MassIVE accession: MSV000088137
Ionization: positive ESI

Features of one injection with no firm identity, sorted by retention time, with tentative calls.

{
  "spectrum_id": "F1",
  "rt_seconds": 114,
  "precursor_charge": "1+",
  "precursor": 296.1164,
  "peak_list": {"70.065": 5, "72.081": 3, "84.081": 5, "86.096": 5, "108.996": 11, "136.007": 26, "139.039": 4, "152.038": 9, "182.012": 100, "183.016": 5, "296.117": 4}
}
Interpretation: Ion C11H22NO6S+, likely [M+H]+ of C11H21NO6S; structure open. Likely class: Carboxylic acids and derivatives.
Annotated peaks: 70.065 = C4H8N+ | 84.081 = C5H10N+ | 86.096 = C5H12N+ | 108.996 = C2H5O3S+ | 136.007 = C3H6NO3S+ | 152.038 = C4H10NO3S+ | 182.012 = C4H8NO5S+ | 296.117 = C11H22NO6S+ (precursor)
Possible structures for C11H21NO6S [M+H]+ (probability): CCCCCC(=O)CC(NCCS(=O)(=O)O)C(=O)O (in silico): 19% | not listed: 81%

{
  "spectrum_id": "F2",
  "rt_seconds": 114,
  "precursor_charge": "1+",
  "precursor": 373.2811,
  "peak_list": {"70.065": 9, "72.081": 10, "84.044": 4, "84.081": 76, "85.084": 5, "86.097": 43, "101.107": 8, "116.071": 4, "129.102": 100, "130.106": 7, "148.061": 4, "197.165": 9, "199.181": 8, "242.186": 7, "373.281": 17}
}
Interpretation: Tentatively Lys-Ile-Leu, CCC(C)C(NC(=O)C(N)CCCCN)C(=O)NC(CC(C)C)C(=O)O or a related isomer (C18H36N4O4, [M+H]+). Likely class: Polypeptides.
Annotated peaks: 70.065 = C4H8N+ | 72.081 = C4H10N+ | 84.081 = C5H10N+ | 86.097 = C5H12N+ | 101.107 = C5H13N2+ | 116.071 = C5H10NO2+ | 129.102 = C6H13N2O+ | 197.165 = C11H21N2O+ | 199.181 = C11H23N2O+ | 242.186 = C12H24N3O2+ | 373.281 = C18H37N4O4+ (precursor)

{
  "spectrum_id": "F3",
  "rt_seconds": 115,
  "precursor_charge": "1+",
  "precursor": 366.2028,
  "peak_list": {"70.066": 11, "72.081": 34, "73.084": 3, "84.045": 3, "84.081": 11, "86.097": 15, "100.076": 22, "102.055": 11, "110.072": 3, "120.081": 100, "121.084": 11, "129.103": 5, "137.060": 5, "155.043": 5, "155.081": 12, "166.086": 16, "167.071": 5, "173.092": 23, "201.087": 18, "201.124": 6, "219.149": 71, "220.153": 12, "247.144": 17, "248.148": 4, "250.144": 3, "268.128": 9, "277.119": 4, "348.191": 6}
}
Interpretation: Tentatively Val-Phe-Thr, CC(C)C(N)C(=O)NC(Cc1ccccc1)C(=O)NC(C(=O)O)C(C)O or a related isomer (C18H27N3O5, [M+H]+).
Annotated peaks: 70.066 = C4H8N+ | 72.081 = C4H10N+ | 84.081 = C5H10N+ | 86.097 = C5H12N+ | 100.076 = C5H10NO+ | 102.055 = C4H8NO2+ | 120.081 = C8H10N+ | 129.103 = C6H13N2O+ | 137.060 = C8H9O2+ | 155.081 = C7H11N2O2+ | 166.086 = C9H12NO2+ | 167.071 = C9H11O3+ | 173.092 = C7H13N2O3+ | 201.087 = C8H13N2O4+ | 201.124 = C9H17N2O3+ | 219.149 = C13H19N2O+ | 247.144 = C14H19N2O2+ | 348.191 = C18H26N3O4+
Possible structures for C18H27N3O5 [M+H]+ (probability): Val-Phe-Thr, CC(C)C(N)C(=O)NC(Cc1ccccc1)C(=O)NC(C(=O)O)C(C)O: 64% | not listed: 36%

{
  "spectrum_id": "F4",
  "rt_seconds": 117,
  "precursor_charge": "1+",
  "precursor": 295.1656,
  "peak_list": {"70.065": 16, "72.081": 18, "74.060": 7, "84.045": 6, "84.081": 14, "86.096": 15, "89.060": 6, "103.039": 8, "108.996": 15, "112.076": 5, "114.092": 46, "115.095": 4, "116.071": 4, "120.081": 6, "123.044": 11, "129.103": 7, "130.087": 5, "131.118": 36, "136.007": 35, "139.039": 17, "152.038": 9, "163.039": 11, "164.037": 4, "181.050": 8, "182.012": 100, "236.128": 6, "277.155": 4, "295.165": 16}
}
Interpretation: The ion is C15H23N2O4+. A better scan would help confirm this.
Annotated peaks: 70.065 = C4H8N+ | 72.081 = C4H10N+ | 74.060 = C3H8NO+ | 84.045 = C4H6NO+ | 84.081 = C5H10N+ | 86.096 = C5H12N+ | 103.039 = C4H7O3+ | 112.076 = C6H10NO+ | 114.092 = C6H12NO+ | 120.081 = C8H10N+ | 123.044 = C7H7O2+ | 129.103 = C6H13N2O+ | 130.087 = C6H12NO2+ | 131.118 = C6H15N2O+ | 139.039 = C7H7O3+ | 163.039 = C9H7O3+ | 181.050 = C9H9O4+ | 236.128 = C13H18NO3+ | 295.165 = C15H23N2O4+ (precursor)

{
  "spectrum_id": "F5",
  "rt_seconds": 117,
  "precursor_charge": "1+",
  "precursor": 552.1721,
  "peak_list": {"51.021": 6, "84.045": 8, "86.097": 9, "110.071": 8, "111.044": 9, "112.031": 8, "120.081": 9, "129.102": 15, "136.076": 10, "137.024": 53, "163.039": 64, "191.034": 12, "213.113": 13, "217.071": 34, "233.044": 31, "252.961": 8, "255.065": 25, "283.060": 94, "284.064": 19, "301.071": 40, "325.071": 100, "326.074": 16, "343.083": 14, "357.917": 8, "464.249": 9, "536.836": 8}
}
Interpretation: Ion C25H30NO13+, likely [M+NH4]+ of C25H26O13; structure open.
Annotated peaks: 111.044 = C6H7O2+ | 137.024 = C7H5O3+ | 163.039 = C9H7O3+ | 191.034 = C10H7O4+ | 213.113 = C11H17O4+ | 217.071 = C9H13O6+ | 233.044 = C12H9O5+ | 255.065 = C15H11O4+ | 283.060 = C16H11O5+ | 301.071 = C16H13O6+ | 325.071 = C18H13O6+

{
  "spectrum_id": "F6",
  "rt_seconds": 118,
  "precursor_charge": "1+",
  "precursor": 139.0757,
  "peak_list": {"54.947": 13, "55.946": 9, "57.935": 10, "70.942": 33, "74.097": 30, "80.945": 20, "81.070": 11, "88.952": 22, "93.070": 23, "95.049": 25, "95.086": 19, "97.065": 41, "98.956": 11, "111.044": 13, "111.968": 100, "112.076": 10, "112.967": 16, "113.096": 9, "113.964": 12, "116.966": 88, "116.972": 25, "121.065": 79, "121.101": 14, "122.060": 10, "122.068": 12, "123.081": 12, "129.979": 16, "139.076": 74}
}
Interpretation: The ion is C8H11O2+. A better scan would help confirm this. Some main peaks are unassigned, so the spectrum may be mixed.

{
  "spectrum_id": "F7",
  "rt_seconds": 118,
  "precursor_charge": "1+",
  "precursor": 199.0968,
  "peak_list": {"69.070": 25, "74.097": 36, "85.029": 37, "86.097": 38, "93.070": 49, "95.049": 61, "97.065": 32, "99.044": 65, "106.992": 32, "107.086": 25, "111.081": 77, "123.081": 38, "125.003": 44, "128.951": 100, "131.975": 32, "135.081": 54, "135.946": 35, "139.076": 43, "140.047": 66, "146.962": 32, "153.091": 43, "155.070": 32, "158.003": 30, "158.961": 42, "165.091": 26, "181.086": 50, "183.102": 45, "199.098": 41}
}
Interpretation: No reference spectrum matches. Formula: undetermined. Precursor loses H2O to 181.086, CH2O2 to 153.091, C2H4O2 to 139.076, CH2O2 + H2O to 135.081. Fragments with one fitting formula: 155.070 C8H11O3+, 153.091 C9H13O2+, 139.076 C8H11O2+, 135.081 C9H11O+, 123.081 C8H11O+, 111.081 C7H11O+, 107.086 C8H11+, 99.044 C5H7O2+, 97.065 C6H9O+, 95.049 C6H7O+, 93.070 C7H9+, 85.029 C4H5O2+, 69.070 C5H9+.

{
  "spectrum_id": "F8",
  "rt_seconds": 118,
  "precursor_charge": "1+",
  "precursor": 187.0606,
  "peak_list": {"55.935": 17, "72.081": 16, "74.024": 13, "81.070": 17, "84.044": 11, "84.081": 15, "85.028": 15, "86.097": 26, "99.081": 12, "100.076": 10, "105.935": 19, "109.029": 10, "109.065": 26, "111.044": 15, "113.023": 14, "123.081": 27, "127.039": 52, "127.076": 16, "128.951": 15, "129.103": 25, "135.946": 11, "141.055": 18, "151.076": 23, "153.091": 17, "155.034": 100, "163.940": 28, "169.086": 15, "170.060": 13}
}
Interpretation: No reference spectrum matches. Formula: undetermined. Precursor loses CH4O to 155.034, CH2O2 to 141.055, C2H4O2 to 127.039. Fragments with one fitting formula: 155.034 C7H7O4+, 141.055 C7H9O3+, 127.076 C7H11O2+, 127.039 C6H7O3+, 113.023 C5H5O3+, 111.044 C6H7O2+, 109.065 C7H9O+, 109.029 C6H5O2+, 99.081 C6H11O+, 85.028 C4H5O2+, 84.044 C4H6NO+, 81.070 C6H9+.

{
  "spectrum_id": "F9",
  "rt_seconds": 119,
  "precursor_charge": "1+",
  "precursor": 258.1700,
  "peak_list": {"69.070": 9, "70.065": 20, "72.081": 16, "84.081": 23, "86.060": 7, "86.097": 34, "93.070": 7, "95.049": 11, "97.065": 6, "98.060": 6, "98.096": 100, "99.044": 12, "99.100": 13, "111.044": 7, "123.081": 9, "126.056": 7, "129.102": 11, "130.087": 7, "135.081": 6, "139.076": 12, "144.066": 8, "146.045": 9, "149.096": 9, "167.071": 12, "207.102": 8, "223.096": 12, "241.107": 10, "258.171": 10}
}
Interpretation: Ion formula probably C13H24NO4+.
Annotated peaks: 69.070 = C5H9+ | 70.065 = C4H8N+ | 72.081 = C4H10N+ | 84.081 = C5H10N+ | 86.060 = C4H8NO+ | 86.097 = C5H12N+ | 93.070 = C7H9+ | 95.049 = C6H7O+ | 97.065 = C6H9O+ | 98.060 = C5H8NO+ | 98.096 = C6H12N+ | 99.044 = C5H7O2+ | 111.044 = C6H7O2+ | 123.081 = C8H11O+ | 126.056 = C6H8NO2+ | 130.087 = C6H12NO2+ | 135.081 = C9H11O+ | 139.076 = C8H11O2+ | 144.066 = C6H10NO3+ | 146.045 = C5H8NO4+ | 149.096 = C10H13O+ | 258.171 = C13H24NO4+ (precursor)

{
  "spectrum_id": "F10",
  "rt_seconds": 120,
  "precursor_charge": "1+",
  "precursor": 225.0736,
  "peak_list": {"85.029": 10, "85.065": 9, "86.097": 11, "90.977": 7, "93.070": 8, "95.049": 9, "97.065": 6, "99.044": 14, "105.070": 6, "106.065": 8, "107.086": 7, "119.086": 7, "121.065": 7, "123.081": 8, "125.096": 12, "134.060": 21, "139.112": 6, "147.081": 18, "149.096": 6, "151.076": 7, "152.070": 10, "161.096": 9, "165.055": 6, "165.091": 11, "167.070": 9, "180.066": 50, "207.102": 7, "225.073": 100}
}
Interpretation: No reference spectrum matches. Formula: undetermined. Fragments with one fitting formula: 152.070 C8H10NO2+, 125.096 C8H13O+, 123.081 C8H11O+, 106.065 C7H8N+, 99.044 C5H7O2+, 97.065 C6H9O+, 95.049 C6H7O+, 93.070 C7H9+, 85.065 C5H9O+, 85.029 C4H5O2+.

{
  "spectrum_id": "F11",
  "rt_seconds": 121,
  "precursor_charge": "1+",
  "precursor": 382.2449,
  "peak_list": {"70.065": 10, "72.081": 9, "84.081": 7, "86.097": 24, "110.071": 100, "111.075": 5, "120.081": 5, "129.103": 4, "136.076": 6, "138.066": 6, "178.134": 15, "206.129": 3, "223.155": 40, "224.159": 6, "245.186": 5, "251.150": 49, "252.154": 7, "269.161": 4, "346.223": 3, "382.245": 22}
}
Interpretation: Tentatively CCC(C)C(NC(=O)C(Cc1cnc[nH]1)NC(=O)C(N)CC(C)C)C(=O)O or a related isomer (C18H31N5O4, [M+H]+). Likely class: Polypeptides.
Annotated peaks: 70.065 = C4H8N+ | 72.081 = C4H10N+ | 84.081 = C5H10N+ | 86.097 = C5H12N+ | 110.071 = C5H8N3+ | 120.081 = C8H10N+ | 136.076 = C8H10NO+ | 138.066 = C6H8N3O+ | 178.134 = C10H16N3+ | 223.155 = C11H19N4O+ | 245.186 = C12H25N2O3+ | 251.150 = C12H19N4O2+ | 382.245 = C18H32N5O4+ (precursor)

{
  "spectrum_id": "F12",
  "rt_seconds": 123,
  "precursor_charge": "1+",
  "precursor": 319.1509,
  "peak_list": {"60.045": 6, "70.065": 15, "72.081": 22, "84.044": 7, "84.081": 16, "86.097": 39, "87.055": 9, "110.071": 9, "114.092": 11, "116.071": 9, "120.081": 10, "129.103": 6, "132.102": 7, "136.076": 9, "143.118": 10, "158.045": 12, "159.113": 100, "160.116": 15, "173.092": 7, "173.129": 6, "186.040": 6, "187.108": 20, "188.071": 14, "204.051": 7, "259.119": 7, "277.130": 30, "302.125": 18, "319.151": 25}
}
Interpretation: Ion formula probably C14H19N6O3+. A better scan would help confirm this.
Annotated peaks: 60.045 = C2H6NO+ | 70.065 = C4H8N+ | 72.081 = C4H10N+ | 84.044 = C4H6NO+ | 84.081 = C5H10N+ | 86.097 = C5H12N+ | 87.055 = C3H7N2O+ | 110.071 = C5H8N3+ | 114.092 = C6H12NO+ | 116.071 = C5H10NO2+ | 120.081 = C8H10N+ | 129.103 = C6H13N2O+ | 132.102 = C6H14NO2+ | 136.076 = C8H10NO+ | 143.118 = C7H15N2O+ | 159.113 = C7H15N2O2+ | 173.092 = C7H13N2O3+ | 187.108 = C8H15N2O3+ | 188.071 = C11H10NO2+ | 259.119 = C13H15N4O2+ | 277.130 = C13H17N4O3+ | 302.125 = C14H16N5O3+ | 319.151 = C14H19N6O3+ (precursor)

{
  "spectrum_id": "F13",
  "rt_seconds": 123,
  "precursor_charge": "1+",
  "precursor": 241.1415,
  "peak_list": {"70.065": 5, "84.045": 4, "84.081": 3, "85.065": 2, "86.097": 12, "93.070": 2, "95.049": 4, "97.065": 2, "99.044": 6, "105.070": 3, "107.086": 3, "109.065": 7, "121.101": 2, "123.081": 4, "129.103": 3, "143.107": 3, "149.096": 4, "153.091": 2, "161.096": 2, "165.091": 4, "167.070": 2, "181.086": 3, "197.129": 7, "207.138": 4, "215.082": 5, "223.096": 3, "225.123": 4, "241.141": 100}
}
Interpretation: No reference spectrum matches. Formula: undetermined. Fragments with one fitting formula: 143.107 C8H15O2+, 107.086 C8H11+, 99.044 C5H7O2+, 95.049 C6H7O+, 93.070 C7H9+, 86.097 C5H12N+, 85.065 C5H9O+, 84.081 C5H10N+, 70.065 C4H8N+. Commonly read as 86.097 (leucine or isoleucine immonium), 84.081 (lysine or pipecolate immonium), 70.065 (proline immonium), though other structures fit.

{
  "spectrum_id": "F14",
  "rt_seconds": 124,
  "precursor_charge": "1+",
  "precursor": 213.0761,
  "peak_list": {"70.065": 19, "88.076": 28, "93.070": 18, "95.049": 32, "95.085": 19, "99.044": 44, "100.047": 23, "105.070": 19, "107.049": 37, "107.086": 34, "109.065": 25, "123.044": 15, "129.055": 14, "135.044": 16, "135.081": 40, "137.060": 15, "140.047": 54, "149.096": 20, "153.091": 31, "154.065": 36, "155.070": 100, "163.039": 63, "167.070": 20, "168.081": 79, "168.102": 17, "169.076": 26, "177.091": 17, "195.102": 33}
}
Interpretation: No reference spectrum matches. Formula: undetermined. Precursor loses CH2O2 to 167.070. Fragments with one fitting formula: 155.070 C8H11O3+, 137.060 C8H9O2+, 135.081 C9H11O+, 129.055 C6H9O3+, 123.044 C7H7O2+, 109.065 C7H9O+, 107.086 C8H11+, 107.049 C7H7O+, 105.070 C8H9+, 99.044 C5H7O2+, 95.085 C7H11+, 95.049 C6H7O+, 93.070 C7H9+, 70.065 C4H8N+. Commonly read as 70.065 (proline immonium), though other structures fit.

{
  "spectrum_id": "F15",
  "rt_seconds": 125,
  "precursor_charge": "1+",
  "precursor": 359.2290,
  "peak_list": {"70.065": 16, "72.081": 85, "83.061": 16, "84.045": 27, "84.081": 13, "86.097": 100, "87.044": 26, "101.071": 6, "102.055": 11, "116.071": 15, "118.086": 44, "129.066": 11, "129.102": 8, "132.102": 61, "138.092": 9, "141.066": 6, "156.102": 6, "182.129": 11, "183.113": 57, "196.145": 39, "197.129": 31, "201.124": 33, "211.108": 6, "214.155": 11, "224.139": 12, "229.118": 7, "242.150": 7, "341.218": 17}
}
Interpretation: Tentatively Gln-Val-Leu, CC(C)CC(NC(=O)C(NC(=O)C(N)CCC(N)=O)C(C)C)C(=O)O or a related isomer (C16H30N4O5, [M+H]+).
Annotated peaks: 70.065 = C4H8N+ | 72.081 = C4H10N+ | 83.061 = C4H7N2+ | 84.045 = C4H6NO+ | 84.081 = C5H10N+ | 86.097 = C5H12N+ | 87.044 = C4H7O2+ | 101.071 = C4H9N2O+ | 102.055 = C4H8NO2+ | 116.071 = C5H10NO2+ | 118.086 = C5H12NO2+ | 129.066 = C5H9N2O2+ | 129.102 = C6H13N2O+ | 132.102 = C6H14NO2+ | 138.092 = C8H12NO+ | 141.066 = C6H9N2O2+ | 156.102 = C8H14NO2+ | 182.129 = C9H16N3O+ | 183.113 = C9H15N2O2+ | 196.145 = C10H18N3O+ | 197.129 = C10H17N2O2+ | 201.124 = C9H17N2O3+ | 211.108 = C10H15N2O3+ | 214.155 = C10H20N3O2+ | 224.139 = C11H18N3O2+ | 229.118 = C10H17N2O4+ | 242.150 = C11H20N3O3+ | 341.218 = C16H29N4O4+
Possible structures for C16H30N4O5 [M+H]+ (probability): Gln-Val-Leu, CC(C)CC(NC(=O)C(NC(=O)C(N)CCC(N)=O)C(C)C)C(=O)O: 33% | Gln-Val-Ile, CCC(C)C(NC(=O)C(NC(=O)C(N)CCC(N)=O)C(C)C)C(=O)O: 12% | not listed: 55%
